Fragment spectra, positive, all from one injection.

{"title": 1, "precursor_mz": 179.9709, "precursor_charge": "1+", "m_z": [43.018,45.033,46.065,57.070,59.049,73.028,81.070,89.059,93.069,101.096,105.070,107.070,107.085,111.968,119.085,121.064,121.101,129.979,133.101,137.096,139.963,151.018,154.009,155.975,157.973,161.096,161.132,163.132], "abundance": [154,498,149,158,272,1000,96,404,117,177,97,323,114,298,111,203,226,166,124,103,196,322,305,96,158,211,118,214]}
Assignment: By mass alone: 43.018 C2H3O+. RT = 627 s

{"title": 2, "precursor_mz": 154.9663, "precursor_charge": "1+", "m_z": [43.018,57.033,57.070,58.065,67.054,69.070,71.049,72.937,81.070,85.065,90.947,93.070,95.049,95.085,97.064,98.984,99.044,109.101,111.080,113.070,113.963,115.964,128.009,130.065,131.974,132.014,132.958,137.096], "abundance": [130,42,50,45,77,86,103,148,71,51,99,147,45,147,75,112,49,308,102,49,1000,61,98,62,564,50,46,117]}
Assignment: Likely iron adduct ion: FeC4H5NO2+. (p = 0.97). RT = 629 s

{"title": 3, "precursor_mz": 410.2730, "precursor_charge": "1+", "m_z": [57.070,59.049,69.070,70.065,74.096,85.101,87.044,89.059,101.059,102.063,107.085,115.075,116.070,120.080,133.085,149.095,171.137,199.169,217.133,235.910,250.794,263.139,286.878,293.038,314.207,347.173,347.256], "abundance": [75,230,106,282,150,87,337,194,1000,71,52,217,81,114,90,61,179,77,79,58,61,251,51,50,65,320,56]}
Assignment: By mass alone: 171.137 C10H19O2+, 149.095 C10H13O+, 133.085 C6H13O3+, 120.080 C8H10N+, 116.070 C5H10NO2+, 115.075 C6H11O2+, 107.085 C8H11+, 101.059 C5H9O2+, 89.059 C4H9O2+, 87.044 C4H7O2+, 85.101 C6H13+, 74.096 C4H12N+, 70.065 C4H8N+, 69.070 C5H9+, 59.049 C3H7O+, 57.070 C4H9+. Commonly read as 89.059 (polyethylene glycol unit), 70.065 (proline immonium), though other structures fit. RT = 630 s

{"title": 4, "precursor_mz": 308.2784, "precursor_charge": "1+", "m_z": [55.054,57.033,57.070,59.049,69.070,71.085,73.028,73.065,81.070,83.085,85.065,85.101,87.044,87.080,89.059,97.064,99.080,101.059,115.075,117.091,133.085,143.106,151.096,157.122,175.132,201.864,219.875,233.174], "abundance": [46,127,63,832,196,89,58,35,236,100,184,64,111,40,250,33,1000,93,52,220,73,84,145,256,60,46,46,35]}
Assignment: C16H38NO4+; most likely C16H34O4 as [M+NH4]+. No structure assigned. (p = 0.75). RT = 630 s.
Peaks: 55.054 = C4H7+ | 57.033 = C3H5O+ | 57.070 = C4H9+ | 59.049 = C3H7O+ | 69.070 = C5H9+ | 71.085 = C5H11+ | 73.028 = C3H5O2+ | 81.070 = C6H9+ | 83.085 = C6H11+ | 85.065 = C5H9O+ | 85.101 = C6H13+ | 87.044 = C4H7O2+ | 99.080 = C6H11O+ | 101.059 = C5H9O2+ | 115.075 = C6H11O2+ | 117.091 = C6H13O2+ | 143.106 = C8H15O2+ | 151.096 = C6H15O4+ | 157.122 = C9H17O2+

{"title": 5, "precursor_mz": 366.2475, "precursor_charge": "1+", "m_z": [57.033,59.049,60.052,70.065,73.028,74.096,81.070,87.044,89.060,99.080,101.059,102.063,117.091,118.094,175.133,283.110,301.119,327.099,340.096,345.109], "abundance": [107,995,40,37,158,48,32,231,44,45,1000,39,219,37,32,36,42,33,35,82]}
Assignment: C17H36NO7+; most likely C17H32O7 as [M+NH4]+. No structure assigned. (p = 0.78). RT = 630 s.
Peaks: 57.033 = C3H5O+ | 59.049 = C3H7O+ | 73.028 = C3H5O2+ | 87.044 = C4H7O2+ | 89.060 = C4H9O2+ | 99.080 = C6H11O+ | 101.059 = C5H9O2+ | 117.091 = C6H13O2+

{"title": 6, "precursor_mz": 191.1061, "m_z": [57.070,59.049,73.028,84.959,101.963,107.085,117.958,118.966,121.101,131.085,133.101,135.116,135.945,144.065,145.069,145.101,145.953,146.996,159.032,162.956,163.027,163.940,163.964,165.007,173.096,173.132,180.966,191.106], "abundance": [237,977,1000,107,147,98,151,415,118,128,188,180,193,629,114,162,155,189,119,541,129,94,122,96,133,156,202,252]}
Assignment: The ion is C12H15O2+. RT = 632 s

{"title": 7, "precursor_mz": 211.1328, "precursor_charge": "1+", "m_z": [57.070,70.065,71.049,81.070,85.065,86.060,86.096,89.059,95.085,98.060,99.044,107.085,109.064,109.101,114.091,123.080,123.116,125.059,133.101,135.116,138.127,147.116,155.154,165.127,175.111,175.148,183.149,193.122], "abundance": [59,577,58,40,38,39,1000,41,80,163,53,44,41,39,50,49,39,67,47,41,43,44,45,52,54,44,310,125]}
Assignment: Losses from the precursor: H2O to 193.122. By mass alone: 165.127 C11H17O+, 125.059 C7H9O2+, 99.044 C5H7O2+, 95.085 C7H11+, 86.096 C5H12N+, 71.049 C4H7O+, 57.070 C4H9+. Commonly read as 86.096 (leucine or isoleucine immonium), though other structures fit. RT = 632 s

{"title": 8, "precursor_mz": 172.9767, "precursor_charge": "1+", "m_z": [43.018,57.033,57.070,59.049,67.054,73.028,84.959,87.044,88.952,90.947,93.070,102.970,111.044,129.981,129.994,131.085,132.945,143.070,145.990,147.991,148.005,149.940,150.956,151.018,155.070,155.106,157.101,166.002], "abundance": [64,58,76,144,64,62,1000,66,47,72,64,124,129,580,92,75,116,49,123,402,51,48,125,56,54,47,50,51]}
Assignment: Unassigned. RT = 632 s

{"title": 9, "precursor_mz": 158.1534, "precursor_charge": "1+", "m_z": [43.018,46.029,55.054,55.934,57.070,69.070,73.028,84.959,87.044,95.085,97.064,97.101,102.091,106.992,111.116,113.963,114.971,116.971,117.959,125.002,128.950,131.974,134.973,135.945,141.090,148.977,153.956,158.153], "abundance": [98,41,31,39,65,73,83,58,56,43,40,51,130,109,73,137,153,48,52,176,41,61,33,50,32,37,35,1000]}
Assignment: C9H20NO+; most likely C9H19NO as [M+H]+. No structure assigned. RT = 633 s

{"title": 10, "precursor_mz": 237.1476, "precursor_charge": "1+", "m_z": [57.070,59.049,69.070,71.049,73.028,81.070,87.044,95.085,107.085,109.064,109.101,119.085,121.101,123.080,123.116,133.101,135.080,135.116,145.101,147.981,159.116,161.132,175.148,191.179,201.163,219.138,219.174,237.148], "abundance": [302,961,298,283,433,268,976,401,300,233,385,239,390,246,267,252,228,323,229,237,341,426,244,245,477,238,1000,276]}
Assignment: C14H21O3+; most likely C14H20O3 as [M+H]+. No structure assigned. (p = 0.96). RT = 633 s.
Peaks: 57.070 = C4H9+ | 59.049 = C3H7O+ | 69.070 = C5H9+ | 71.049 = C4H7O+ | 73.028 = C3H5O2+ | 81.070 = C6H9+ | 87.044 = C4H7O2+ | 95.085 = C7H11+ | 107.085 = C8H11+ | 109.064 = C7H9O+ | 109.101 = C8H13+ | 119.085 = C9H11+ | 121.101 = C9H13+ | 123.080 = C8H11O+ | 123.116 = C9H15+ | 133.101 = C10H13+ | 135.080 = C9H11O+ | 135.116 = C10H15+ | 145.101 = C11H13+ loss of C3H8O3 | 159.116 = C12H15+ loss of C2H6O3 | 161.132 = C12H17+ loss of C2H4O3 | 175.148 = C13H19+ loss of CH2O3 | 219.138 = C14H19O2+ loss of H2O | 237.148 = C14H21O3+ precursor

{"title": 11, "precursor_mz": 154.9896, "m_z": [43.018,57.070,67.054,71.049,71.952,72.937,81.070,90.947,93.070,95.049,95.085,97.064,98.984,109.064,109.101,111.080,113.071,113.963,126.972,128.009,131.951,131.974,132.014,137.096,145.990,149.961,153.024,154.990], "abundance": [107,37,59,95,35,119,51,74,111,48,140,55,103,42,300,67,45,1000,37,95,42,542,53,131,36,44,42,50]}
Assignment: Likely iron adduct ion: FeC4H7N2O+. (p = 0.95). RT = 635 s

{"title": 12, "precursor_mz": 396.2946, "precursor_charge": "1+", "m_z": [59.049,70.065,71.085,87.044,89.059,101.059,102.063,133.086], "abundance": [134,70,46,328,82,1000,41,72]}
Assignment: C19H42NO7+; most likely C19H38O7 as [M+NH4]+. No structure assigned. (p = 0.85). RT = 636 s.
Peaks: 59.049 = C3H7O+ | 71.085 = C5H11+ | 87.044 = C4H7O2+ | 89.059 = C4H9O2+ | 101.059 = C5H9O2+ | 133.086 = C6H13O3+

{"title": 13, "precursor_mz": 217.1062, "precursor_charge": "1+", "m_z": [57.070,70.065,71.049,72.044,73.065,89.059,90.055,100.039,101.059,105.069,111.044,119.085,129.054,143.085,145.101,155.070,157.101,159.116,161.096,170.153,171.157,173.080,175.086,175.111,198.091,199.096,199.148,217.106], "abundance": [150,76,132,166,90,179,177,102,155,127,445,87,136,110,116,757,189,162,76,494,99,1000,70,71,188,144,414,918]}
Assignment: Tentative composition C10H17O5+. (p = 0.57). RT = 636 s.
Peaks: 57.070 = C4H9+ | 71.049 = C4H7O+ | 73.065 = C4H9O+ | 89.059 = C4H9O2+ | 101.059 = C5H9O2+ | 105.069 = C8H9+ | 111.044 = C6H7O2+ | 119.085 = C9H11+ loss of CH6O5 | 129.054 = C6H9O3+ loss of C4H8O2 | 155.070 = C8H11O3+ loss of C2H6O2 | 173.080 = C8H13O4+ loss of C2H4O | 199.096 = C10H15O4+ loss of H2O | 217.106 = C10H17O5+ precursor

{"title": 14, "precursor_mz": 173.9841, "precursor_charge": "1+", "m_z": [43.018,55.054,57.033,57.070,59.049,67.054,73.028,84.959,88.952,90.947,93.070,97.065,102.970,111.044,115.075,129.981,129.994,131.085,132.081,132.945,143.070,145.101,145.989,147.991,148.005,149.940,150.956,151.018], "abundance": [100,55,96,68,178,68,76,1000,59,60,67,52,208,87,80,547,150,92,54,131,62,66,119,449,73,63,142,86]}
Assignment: Losses from the precursor: CO to 145.989, CO2 to 129.994. By mass alone: 43.018 C2H3O+. RT = 637 s

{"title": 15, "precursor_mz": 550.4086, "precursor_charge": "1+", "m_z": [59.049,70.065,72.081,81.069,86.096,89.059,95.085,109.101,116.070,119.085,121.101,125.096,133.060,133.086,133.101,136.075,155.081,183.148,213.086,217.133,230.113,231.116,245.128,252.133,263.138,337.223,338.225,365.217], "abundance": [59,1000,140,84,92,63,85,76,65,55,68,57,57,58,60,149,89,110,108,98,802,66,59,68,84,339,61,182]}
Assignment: By mass alone: 155.081 C7H11N2O2+, 136.075 C8H10NO+, 133.101 C10H13+, 133.086 C6H13O3+, 125.096 C8H13O+, 121.101 C9H13+, 119.085 C9H11+, 116.070 C5H10NO2+, 109.101 C8H13+, 95.085 C7H11+, 89.059 C4H9O2+, 86.096 C5H12N+, 81.069 C6H9+, 72.081 C4H10N+, 70.065 C4H8N+, 59.049 C3H7O+. Commonly read as 70.065 (proline immonium), though other structures fit. RT = 638 s

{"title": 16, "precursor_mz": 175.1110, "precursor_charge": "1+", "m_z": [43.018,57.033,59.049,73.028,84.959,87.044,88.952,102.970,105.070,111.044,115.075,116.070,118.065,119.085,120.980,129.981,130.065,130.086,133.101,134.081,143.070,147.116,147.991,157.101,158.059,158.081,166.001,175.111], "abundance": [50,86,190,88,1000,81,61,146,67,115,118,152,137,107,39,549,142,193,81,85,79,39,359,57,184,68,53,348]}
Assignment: Tentative composition C12H15O+. Possibly formed in the source. Some main peaks are unassigned, so the spectrum may be mixed. RT = 639 s

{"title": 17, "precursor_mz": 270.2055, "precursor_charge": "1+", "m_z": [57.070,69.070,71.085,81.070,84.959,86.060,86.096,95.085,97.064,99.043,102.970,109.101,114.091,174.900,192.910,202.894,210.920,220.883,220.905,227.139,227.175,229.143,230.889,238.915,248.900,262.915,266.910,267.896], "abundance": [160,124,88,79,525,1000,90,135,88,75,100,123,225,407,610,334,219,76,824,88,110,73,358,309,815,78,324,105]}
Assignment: Tentative composition C15H28NO3+. Some main peaks are unassigned, so the spectrum may be mixed. RT = 639 s

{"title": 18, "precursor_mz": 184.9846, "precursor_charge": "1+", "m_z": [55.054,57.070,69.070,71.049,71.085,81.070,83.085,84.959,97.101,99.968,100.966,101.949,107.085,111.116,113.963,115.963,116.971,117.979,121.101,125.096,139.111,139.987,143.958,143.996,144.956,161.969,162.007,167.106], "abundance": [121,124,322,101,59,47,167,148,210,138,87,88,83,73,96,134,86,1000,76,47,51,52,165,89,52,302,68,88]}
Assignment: No annotation. RT = 639 s

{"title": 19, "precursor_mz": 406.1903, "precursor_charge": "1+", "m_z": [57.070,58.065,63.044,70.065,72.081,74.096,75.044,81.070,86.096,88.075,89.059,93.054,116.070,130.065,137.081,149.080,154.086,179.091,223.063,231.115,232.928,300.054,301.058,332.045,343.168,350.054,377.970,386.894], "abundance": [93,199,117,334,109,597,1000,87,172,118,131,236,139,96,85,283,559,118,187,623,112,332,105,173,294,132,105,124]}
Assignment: By mass alone: 154.086 C8H12NO2+, 149.080 C6H13O4+, 137.081 C5H13O4+, 130.065 C9H8N+, 116.070 C5H10NO2+, 93.054 C3H9O3+, 89.059 C4H9O2+, 88.075 C4H10NO+, 86.096 C5H12N+, 81.070 C6H9+, 75.044 C3H7O2+, 74.096 C4H12N+, 72.081 C4H10N+, 70.065 C4H8N+, 63.044 C2H7O2+, 58.065 C3H8N+, 57.070 C4H9+. Commonly read as 86.096 (leucine or isoleucine immonium), 70.065 (proline immonium), though other structures fit. RT = 640 s

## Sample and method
Organism: Archangium primigenium
Acquired on: Orbitrap Fusion
Sample metadata: method: Orbitrap Fusion
Dataset: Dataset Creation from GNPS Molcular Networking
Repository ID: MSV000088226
